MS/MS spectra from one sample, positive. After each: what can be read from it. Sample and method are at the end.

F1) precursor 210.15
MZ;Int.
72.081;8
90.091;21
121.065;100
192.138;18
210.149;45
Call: Small ions: 121.065 C8H9O+, 90.091 C4H12NO+, 72.081 C4H10N+. It comes off at 78 s.

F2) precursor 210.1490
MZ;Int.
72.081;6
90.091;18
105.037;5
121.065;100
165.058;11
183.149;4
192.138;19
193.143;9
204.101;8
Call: Small ions: 121.065 C8H9O+, 90.091 C4H12NO+, 72.081 C4H10N+. It comes off at 153 s.

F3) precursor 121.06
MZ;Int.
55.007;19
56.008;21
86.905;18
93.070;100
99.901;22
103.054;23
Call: No annotation. It comes off at 154 s.

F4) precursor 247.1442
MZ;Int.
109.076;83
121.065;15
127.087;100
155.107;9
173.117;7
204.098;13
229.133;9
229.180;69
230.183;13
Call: Small ions: 155.107 C9H15O2+, 127.087 C6H11N2O+, 121.065 C8H9O+, 109.076 C6H9N2+. It comes off at 239 s.

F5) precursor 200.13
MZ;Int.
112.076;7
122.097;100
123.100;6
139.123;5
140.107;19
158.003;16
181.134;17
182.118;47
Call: Small ions: 140.107 C8H14NO+, 139.123 C8H15N2+, 122.097 C8H12N+, 112.076 C6H10NO+. It comes off at 247 s.

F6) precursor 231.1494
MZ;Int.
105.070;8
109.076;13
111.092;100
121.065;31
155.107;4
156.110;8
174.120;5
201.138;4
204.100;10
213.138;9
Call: Small ions: 121.065 C8H9O+, 111.092 C6H11N2+, 109.076 C6H9N2+, 105.070 C8H9+. It comes off at 279 s.

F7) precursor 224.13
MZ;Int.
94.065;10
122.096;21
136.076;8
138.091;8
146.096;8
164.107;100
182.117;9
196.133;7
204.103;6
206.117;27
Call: Small ions: 146.096 C10H12N+, 122.096 C8H12N+, 94.065 C6H8N+. It comes off at 301 s.

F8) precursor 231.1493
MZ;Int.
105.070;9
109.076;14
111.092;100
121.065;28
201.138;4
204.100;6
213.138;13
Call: Small ions: 121.065 C8H9O+, 111.092 C6H11N2+, 109.076 C6H9N2+, 105.070 C8H9+. It comes off at 319 s.

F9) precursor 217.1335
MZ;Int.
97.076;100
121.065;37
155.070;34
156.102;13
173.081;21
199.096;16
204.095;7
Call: Small ions: 121.065 C8H9O+, 97.076 C5H9N2+. It comes off at 334 s.

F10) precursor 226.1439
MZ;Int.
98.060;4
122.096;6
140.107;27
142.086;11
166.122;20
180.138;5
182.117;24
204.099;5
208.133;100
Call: Small ions: 166.122 C10H16NO+, 142.086 C7H12NO2+, 140.107 C8H14NO+, 122.096 C8H12N+. It comes off at 341 s.

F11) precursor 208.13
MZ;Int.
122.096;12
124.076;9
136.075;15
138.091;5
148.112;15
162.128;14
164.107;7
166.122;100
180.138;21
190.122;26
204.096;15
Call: Small ions: 166.122 C10H16NO+, 164.107 C10H14NO+, 136.075 C8H10NO+. It comes off at 345 s.

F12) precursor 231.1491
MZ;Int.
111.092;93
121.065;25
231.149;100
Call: Small ions: 121.065 C8H9O+, 111.092 C6H11N2+. It comes off at 365 s.

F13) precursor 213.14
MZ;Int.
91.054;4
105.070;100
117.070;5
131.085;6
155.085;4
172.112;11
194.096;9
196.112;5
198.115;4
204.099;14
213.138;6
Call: Small ions: 172.112 C12H14N+, 131.085 C10H11+, 105.070 C8H9+. It comes off at 404 s.

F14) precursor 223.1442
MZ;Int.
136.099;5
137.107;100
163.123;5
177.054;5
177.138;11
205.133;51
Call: Small ions: 163.123 C10H15N2+, 137.107 C8H13N2+. It comes off at 410 s.

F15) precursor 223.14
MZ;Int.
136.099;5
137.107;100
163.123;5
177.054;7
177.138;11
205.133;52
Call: No annotation. It comes off at 415 s.

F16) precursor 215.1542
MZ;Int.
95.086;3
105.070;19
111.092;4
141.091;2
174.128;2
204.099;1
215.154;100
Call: Small ions: 174.128 C12H16N+, 111.092 C6H11N2+, 105.070 C8H9+, 95.086 C7H11+. It comes off at 467 s.

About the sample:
Source given for the study: Bacteria
Acquired on: LTQ Orbitrap
Run details: strain: isolate KP121; medium: ISP-2 broth with sea salt; material: fermentation extract (cells and resin, ethyl acetate); method: LTQ Orbitrap positive mode
Study: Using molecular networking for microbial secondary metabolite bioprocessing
Tags: Actinomycetes, Bacillus
Repository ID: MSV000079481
